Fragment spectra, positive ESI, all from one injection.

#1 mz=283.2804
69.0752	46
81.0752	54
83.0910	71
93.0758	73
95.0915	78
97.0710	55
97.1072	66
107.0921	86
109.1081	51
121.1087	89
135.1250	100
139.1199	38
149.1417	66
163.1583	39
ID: No confident match or formula. Retention time: 430 s.

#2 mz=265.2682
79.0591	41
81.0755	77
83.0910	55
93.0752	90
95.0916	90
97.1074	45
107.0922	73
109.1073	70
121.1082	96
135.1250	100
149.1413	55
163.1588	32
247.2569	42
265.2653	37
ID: Mass differences fit H2O to 247.2569. Retention time: 432 s.

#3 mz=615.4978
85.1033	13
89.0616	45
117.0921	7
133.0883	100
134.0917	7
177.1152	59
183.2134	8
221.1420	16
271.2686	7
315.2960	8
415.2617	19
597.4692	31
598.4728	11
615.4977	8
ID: Small ions: 89.0616 C4H9O2+. Retention time: 440 s.

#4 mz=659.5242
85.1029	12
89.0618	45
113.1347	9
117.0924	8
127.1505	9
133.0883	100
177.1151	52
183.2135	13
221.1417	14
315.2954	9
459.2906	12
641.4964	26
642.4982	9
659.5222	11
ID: Small ions: 89.0618 C4H9O2+, 85.1029 C6H13+. Retention time: 441 s.

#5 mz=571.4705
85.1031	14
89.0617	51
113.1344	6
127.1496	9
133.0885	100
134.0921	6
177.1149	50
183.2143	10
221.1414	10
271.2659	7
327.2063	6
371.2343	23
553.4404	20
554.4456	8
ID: Small ions: 127.1496 C9H19+, 113.1344 C8H17+, 89.0617 C4H9O2+, 85.1031 C6H13+. Retention time: 443 s.

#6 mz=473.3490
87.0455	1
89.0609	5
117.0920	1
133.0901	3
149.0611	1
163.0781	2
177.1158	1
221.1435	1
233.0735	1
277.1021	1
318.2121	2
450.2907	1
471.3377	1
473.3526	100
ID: Small ions: 89.0609 C4H9O2+, 87.0455 C4H7O2+. Retention time: 444 s.

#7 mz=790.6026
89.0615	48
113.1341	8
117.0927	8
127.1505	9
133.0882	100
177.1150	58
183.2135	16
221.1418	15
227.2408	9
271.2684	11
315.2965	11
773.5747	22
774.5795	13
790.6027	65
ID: Mass differences fit NH3 to 773.5747. Small ions: 113.1341 C8H17+, 89.0615 C4H9O2+. Retention time: 444 s.

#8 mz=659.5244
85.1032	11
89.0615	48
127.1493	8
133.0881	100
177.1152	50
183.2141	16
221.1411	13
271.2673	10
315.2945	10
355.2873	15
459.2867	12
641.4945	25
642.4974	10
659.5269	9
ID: Best ion formula, uncertain: C39H72NaO6+. Retention time: 446 s.
Peaks:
- 659.5269: C39H72NaO6+ (precursor)
- 355.2873: C21H39O4+
- 127.1493: C9H19+
- 85.1032: C6H13+

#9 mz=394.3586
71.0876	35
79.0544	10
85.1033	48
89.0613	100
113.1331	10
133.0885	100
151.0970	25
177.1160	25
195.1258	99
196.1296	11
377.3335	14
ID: Mass differences fit NH3 to 377.3335. Small ions: 113.1331 C8H17+, 89.0613 C4H9O2+. Retention time: 454 s.

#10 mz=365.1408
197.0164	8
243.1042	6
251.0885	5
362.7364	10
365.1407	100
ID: Best ion formula, uncertain: C20H22NaO5+. A better scan would help confirm this. Retention time: 458 s.

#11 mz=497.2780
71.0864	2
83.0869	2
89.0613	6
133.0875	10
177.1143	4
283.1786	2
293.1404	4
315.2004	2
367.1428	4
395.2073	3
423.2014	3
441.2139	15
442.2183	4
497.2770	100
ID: Best ion formula, uncertain: C24H42NaO9+. A better scan would help confirm this. Retention time: 465 s.
Peaks:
- 497.2770: C24H42NaO9+ (precursor)
- 441.2139: C20H34NaO9+ (C4H8 lost)
- 423.2014: C20H32NaO8+ (C4H10O lost)
- 283.1786: C12H27O7+
- 177.1143: C8H17O4+
- 133.0875: C6H13O3+
- 89.0613: C4H9O2+
- 83.0869: C6H11+
- 71.0864: C5H11+

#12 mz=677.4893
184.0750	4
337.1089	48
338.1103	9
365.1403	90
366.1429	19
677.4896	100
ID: Best ion formula, uncertain: C34H70NaO11+. Another ion of the same compound would help confirm this. Retention time: 470 s.

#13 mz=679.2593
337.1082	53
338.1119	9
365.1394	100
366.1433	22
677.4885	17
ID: Candidate ion formulas, none certain: C33H43O15+ 0.44. Retention time: 479 s.

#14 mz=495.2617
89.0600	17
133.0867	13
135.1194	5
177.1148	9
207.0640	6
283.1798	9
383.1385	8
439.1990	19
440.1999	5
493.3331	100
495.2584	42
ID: Best ion formula, uncertain: C30H40O4P+. A better scan would help confirm this. Retention time: 482 s.

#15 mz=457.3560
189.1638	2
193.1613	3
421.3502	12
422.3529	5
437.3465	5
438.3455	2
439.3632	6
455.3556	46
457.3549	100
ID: Best ion formula, uncertain: C30H47O3+. What was isolated is the M+2 isotope of that ion. Retention time: 483 s.

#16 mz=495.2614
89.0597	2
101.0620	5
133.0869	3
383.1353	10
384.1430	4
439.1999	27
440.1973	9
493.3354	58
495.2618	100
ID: Best ion formula, uncertain: C30H40O4P+. A better scan would help confirm this. Retention time: 484 s.

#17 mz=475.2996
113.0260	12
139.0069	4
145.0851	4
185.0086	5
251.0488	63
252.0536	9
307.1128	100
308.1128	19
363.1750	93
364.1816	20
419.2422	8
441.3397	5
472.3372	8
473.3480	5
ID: Ion C28H44O4P+, likely [M+H]+ of C28H43O4P; structure open. Likely class: Organic phosphoric acids and derivatives. Retention time: 486 s.
Candidates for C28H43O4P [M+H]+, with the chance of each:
- bis(2,4-ditert-butylphenyl) hydrogen phosphate, CC(C)(C)c1ccc(OP(=O)(O)Oc2ccc(C(C)(C)C)cc2C(C)(C)C)c(C(C)(C)C)c1: 30%
- bis(2,6-ditert-butylphenyl) hydrogen phosphate, CC(C)(C)c1cccc(C(C)(C)C)c1OP(=O)(O)Oc1c(C(C)(C)C)cccc1C(C)(C)C: 7%
- CC(C)(C)CC(C)(C)c1ccc(OP(=O)(O)Oc2ccc(C(C)(C)CC(C)(C)C)cc2)cc1: 4%
- bis(3,5-ditert-butylphenyl) hydrogen phosphate, CC(C)(C)c1cc(OP(=O)(O)Oc2cc(C(C)(C)C)cc(C(C)(C)C)c2)cc(C(C)(C)C)c1: 3%
- none of these: 56%
Peaks:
- 363.1750: C20H28O4P+
- 307.1128: C16H20O4P+

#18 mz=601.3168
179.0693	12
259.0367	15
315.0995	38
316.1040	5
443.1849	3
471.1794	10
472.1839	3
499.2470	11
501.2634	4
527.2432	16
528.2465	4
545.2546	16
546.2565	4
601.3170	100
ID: Ion C28H51NaO10P+, likely [M+Na]+ of C28H51O10P; structure open. A better scan would help confirm this. Retention time: 494 s.
Peaks:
- 601.3170: C28H51NaO10P+ (precursor)
- 545.2546: C24H43NaO10P+ (C4H8 lost)
- 527.2432: C24H41NaO9P+ (C4H10O lost)
- 471.1794: C20H33NaO9P+

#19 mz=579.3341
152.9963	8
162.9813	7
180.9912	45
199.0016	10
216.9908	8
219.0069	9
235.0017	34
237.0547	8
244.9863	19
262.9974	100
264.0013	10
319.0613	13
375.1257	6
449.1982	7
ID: Best ion formula, uncertain: C28H52O10P+. A better scan would help confirm this. Retention time: 494 s.

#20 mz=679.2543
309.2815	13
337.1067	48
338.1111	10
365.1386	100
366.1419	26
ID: Candidate ion formulas, none certain: C40H39O10+ 0.16. Retention time: 509 s.

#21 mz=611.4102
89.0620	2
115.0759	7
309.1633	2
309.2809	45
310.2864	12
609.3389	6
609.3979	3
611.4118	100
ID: Candidate ion formulas, none certain: C41H55O4+ 0.11. Retention time: 512 s.

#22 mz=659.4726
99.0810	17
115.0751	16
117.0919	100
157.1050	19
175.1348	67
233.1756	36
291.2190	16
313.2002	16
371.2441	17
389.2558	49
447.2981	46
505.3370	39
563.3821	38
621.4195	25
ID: Candidate ion formulas, none certain: C36H67O10+ 0.17. Retention time: 528 s.

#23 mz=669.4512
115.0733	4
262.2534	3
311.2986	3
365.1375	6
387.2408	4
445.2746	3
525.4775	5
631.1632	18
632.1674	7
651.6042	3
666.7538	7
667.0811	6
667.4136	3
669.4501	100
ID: Best ion formula, uncertain: C35H67NaO8P+. Another ion of the same compound would help confirm this. Retention time: 539 s.

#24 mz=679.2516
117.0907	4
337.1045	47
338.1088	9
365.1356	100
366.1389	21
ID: Candidate ion formulas, none certain: C40H39O10+ 0.15. Retention time: 539 s.

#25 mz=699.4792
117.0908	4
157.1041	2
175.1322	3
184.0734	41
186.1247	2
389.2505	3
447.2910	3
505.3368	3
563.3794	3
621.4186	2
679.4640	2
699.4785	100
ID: Tentatively the lipid PC 30:4 (C38H68NO8P, [M+H]+). What was isolated is the M+1 isotope of that ion. Retention time: 541 s.

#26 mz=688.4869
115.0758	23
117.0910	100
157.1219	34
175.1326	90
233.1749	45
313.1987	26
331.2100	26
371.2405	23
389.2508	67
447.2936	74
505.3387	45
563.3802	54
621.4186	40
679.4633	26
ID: Not annotated. Retention time: 541 s.

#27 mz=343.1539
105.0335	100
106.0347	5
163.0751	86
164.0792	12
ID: [M+H]+ of C20H22O5; best candidate, uncertain: Di(propylene glycol) dibenzoate, CC(COCC(C)OC(=O)c1ccccc1)OC(=O)c1ccccc1. Likely class: Benzene and substituted derivatives. Retention time: 544 s.
Candidates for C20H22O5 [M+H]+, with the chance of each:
- Di(propylene glycol) dibenzoate, CC(COCC(C)OC(=O)c1ccccc1)OC(=O)c1ccccc1: 61%
- 2-(2-benzoyloxypropoxy)propyl benzoate, CC(COC(=O)c1ccccc1)OCC(C)OC(=O)c1ccccc1: 11%
- 3-(3-benzoyloxypropoxy)propyl benzoate, O=C(OCCCOCCCOC(=O)c1ccccc1)c1ccccc1: 10%
- 2-(1-benzoyloxypropan-2-yloxy)propyl benzoate, CC(COC(=O)c1ccccc1)OC(C)COC(=O)c1ccccc1: 9%
- none of these: 9%
Peaks:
- 163.0751: C10H11O2+
- 105.0335: C7H5O+

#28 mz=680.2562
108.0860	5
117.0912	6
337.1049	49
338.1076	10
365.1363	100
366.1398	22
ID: Candidate ion formulas, none certain: C32H42NO15+ 0.23. Retention time: 545 s.

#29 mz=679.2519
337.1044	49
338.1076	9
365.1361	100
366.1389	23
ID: Candidate ion formulas, none certain: C40H39O10+ 0.11. Retention time: 551 s.

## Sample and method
Source: Homo sapiens
Acquired on: maXis
Study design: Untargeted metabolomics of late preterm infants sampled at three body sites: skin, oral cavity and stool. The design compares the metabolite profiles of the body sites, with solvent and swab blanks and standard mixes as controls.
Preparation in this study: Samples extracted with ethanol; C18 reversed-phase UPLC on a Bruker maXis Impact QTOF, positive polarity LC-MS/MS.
This injection: material: feces; clinical group: healthy late preterm infant; method: C18 RP-UPLC maXis Impact positive mode
Keywords: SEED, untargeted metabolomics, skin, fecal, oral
